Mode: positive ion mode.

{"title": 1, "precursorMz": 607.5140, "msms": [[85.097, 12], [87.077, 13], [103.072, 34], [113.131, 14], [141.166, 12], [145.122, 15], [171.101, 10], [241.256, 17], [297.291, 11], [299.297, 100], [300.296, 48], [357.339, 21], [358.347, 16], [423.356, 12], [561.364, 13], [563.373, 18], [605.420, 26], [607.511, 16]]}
Fragments with one fitting formula: 113.131 C8H17+. Observed at 6.3 min.

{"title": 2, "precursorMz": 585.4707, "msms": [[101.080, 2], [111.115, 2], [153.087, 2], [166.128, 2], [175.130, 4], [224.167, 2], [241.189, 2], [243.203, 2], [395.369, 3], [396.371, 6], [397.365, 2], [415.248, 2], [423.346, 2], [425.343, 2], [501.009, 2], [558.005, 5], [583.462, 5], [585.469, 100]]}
Ion formula C32H66NaO7+; adduct and structure open. This ion alone may not settle the call. Observed at 6.3 min.

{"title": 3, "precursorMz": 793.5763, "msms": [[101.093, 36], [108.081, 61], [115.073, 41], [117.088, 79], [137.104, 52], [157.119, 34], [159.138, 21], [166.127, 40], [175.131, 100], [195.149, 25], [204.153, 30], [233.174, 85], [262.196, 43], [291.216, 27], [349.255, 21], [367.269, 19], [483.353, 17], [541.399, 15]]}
Ion formula probably C46H82O8P+. This ion alone may not settle the call. Some main peaks are unassigned, so the spectrum may be mixed. Observed at 6.4 min.

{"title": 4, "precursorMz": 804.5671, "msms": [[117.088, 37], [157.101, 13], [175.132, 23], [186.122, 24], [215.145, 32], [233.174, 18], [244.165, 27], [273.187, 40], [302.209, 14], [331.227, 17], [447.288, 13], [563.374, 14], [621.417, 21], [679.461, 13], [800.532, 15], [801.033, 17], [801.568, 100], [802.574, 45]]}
Ion formula probably C45H79N3O7P+. This ion alone may not settle the call. Observed at 6.4 min.

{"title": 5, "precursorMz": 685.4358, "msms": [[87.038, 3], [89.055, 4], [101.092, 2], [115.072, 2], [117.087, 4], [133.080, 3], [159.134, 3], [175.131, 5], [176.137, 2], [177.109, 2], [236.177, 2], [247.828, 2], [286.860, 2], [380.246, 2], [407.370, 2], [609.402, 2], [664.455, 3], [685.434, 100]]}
Ion formula C42H63NaO4P+; adduct and structure open. This ion alone may not settle the call. Observed at 6.4 min.

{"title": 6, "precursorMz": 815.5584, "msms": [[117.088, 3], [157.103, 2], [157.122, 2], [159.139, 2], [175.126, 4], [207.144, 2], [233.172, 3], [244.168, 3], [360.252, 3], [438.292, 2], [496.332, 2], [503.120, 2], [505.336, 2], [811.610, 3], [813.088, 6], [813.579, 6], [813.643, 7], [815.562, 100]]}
Ion formula probably C46H81NaO8P+. This ion alone may not settle the call. Observed at 6.4 min.

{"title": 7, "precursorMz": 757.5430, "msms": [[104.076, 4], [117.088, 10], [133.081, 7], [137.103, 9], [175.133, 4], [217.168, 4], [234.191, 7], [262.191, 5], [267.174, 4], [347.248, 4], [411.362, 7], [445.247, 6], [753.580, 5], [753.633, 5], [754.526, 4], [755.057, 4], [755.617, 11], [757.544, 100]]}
Ion formula probably C40H78NaO11+. This ion alone may not settle the call. Observed at 6.4 min.

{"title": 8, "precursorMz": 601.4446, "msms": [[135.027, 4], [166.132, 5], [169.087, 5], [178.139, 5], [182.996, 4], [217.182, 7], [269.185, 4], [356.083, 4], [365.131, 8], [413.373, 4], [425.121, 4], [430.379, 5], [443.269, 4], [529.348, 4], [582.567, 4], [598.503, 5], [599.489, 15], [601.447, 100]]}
Ion formula probably C32H66KO7+. This ion alone may not settle the call. Observed at 6.5 min.

{"title": 9, "precursorMz": 742.5845, "msms": [[87.038, 18], [99.076, 14], [117.087, 25], [133.086, 14], [159.138, 24, "C9H19O2+"], [262.254, 43, "C18H32N+"], [263.260, 25], [299.059, 29], [429.095, 14], [503.109, 28], [532.505, 23, "C35H66NO2+"], [544.508, 47, "C36H66NO2+"], [562.522, 66, "C36H68NO3+"], [563.520, 48, "C40H67O+"], [564.537, 14, "C36H70NO3+"], [724.571, 100, "C42H78NO8+ (H2O lost)"], [725.567, 44], [740.506, 15]]}
Likely the lipid HexCer 36:2;O3 (C42H79NO9, [M+H]+). Confidence 0.74. Observed at 6.5 min.

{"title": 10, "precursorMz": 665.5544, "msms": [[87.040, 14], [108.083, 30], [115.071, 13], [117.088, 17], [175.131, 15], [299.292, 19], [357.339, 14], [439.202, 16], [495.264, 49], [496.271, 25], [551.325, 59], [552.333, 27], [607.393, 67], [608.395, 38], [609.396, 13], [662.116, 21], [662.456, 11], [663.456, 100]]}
Ion formula probably C37H77O9+. Some main peaks are unassigned, so the spectrum may be mixed. Observed at 6.5 min.

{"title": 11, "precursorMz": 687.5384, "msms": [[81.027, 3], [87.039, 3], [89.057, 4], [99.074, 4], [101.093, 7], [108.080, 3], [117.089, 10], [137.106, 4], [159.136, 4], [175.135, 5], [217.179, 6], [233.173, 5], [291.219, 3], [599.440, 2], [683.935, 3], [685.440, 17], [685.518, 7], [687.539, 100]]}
Ion formula probably C37H76NaO9+. This ion alone may not settle the call. Observed at 6.5 min.

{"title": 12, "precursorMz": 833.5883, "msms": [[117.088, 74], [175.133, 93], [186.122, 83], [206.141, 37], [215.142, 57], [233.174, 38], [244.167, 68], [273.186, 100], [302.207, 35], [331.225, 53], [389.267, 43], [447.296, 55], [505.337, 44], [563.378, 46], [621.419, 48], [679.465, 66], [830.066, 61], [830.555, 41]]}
A weak lead: PC 40:7, C48H82NO8P, [M+H]+. What was isolated is the M+1 isotope of that ion. Confidence 0.53. Observed at 6.5 min.

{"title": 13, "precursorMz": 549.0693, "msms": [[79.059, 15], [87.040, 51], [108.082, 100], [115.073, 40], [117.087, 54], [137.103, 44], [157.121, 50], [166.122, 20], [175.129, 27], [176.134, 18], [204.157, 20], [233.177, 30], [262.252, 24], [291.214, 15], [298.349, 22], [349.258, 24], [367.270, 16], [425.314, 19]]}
Fragments with one fitting formula: 108.082 C7H10N+. Observed at 6.6 min.

{"title": 14, "precursorMz": 599.4703, "msms": [[131.066, 3], [144.067, 3], [197.142, 3], [212.178, 3], [219.157, 3], [225.123, 3], [283.272, 5], [317.173, 7, "C19H25O4+"], [326.219, 3], [371.218, 3], [411.363, 100, "C29H47O+"], [412.364, 33], [413.367, 4], [417.288, 3], [520.323, 3], [597.292, 4], [597.411, 6], [597.466, 6]]}
Ion C38H63O5+, likely [M+H]+ of C38H62O5; structure open. A better scan would help confirm this. Confidence 0.72. Observed at 6.6 min.
Chance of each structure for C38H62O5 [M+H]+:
0.13 CCC(CCC(C)C1CCC2C3C(=O)C=C4CC(OC(=O)CCCCCCCC(=O)O)CCC4(C)C3CCC12C)C(C)C (in silico)
0.87 not listed

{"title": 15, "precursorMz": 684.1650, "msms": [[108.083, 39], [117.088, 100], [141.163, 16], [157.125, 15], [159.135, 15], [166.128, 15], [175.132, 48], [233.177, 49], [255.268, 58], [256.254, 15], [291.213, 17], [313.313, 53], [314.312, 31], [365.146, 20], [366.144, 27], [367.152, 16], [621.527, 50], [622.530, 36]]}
Fragments with one fitting formula: 141.163 C10H21+. Observed at 6.7 min.

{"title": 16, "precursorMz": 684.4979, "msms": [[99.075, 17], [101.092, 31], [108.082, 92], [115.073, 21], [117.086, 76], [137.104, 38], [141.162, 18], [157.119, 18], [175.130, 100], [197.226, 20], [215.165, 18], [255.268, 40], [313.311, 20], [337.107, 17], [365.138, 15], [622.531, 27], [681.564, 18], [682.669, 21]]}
Fragments with one fitting formula: 141.162 C10H21+. Observed at 6.7 min.

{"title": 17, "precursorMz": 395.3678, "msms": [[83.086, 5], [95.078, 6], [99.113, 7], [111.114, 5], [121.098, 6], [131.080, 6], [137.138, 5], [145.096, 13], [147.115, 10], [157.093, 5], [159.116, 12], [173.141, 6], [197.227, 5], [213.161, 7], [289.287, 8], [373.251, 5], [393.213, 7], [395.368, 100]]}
Ion formula probably C29H47+. A better scan would help confirm this. Observed at 6.7 min.

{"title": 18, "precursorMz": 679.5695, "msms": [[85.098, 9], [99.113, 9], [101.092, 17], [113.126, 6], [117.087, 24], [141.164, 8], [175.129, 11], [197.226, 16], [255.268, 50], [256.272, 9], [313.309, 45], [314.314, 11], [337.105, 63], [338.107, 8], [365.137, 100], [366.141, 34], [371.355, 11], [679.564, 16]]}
Ion formula probably C38H79O9+. Observed at 6.7 min.

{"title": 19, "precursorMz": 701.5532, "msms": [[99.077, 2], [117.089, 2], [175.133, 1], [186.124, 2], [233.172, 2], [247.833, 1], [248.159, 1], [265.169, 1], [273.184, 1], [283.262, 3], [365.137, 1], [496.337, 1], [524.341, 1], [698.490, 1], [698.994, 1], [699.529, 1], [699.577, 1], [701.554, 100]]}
Ion formula probably C38H78NaO9+. This ion alone may not settle the call. Observed at 6.7 min.

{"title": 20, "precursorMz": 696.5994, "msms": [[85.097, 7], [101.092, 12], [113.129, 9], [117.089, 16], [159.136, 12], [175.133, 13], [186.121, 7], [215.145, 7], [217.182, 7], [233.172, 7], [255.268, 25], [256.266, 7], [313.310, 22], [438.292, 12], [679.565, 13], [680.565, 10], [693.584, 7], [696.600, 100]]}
Ion formula probably C38H82NO9+. This ion alone may not settle the call. Observed at 6.8 min.

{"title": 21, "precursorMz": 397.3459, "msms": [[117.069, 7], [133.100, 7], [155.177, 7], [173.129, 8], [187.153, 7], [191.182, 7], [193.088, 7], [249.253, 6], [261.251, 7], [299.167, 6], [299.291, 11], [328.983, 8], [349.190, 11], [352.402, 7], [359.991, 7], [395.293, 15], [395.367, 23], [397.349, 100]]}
Ion formula probably C28H45O+. A better scan would help confirm this. Observed at 6.8 min.

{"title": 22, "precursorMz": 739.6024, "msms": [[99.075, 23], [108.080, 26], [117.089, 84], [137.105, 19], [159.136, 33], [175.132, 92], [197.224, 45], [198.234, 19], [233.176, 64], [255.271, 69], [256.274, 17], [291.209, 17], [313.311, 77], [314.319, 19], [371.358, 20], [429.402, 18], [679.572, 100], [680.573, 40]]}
Unknown. Observed at 6.8 min.

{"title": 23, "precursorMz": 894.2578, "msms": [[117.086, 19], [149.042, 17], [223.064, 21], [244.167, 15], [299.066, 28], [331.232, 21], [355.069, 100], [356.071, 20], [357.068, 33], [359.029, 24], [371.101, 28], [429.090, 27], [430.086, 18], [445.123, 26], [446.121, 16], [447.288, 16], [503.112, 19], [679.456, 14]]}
Reads as siloxane background ion. A better scan would help confirm this. Confidence 0.93. Observed at 6.8 min.

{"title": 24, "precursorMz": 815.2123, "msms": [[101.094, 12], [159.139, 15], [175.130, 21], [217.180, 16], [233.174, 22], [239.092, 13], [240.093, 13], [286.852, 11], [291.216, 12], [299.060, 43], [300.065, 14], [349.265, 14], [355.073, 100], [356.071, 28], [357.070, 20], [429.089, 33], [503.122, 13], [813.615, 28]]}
Reads as siloxane background ion. A better scan would help confirm this. Confidence 0.93. Observed at 6.8 min.

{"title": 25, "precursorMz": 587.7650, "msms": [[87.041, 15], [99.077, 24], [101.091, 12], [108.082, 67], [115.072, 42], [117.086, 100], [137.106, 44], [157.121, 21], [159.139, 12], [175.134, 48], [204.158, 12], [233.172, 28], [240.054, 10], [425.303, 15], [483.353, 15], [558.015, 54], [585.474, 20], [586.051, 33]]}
Fragments with one fitting formula: 159.139 C9H19O2+, 108.082 C7H10N+. Observed at 6.9 min.

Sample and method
Source: Homo sapiens
Instrument: maXis
Run details: clinical group: healthy; material: skin
Project: DrugMetabolism
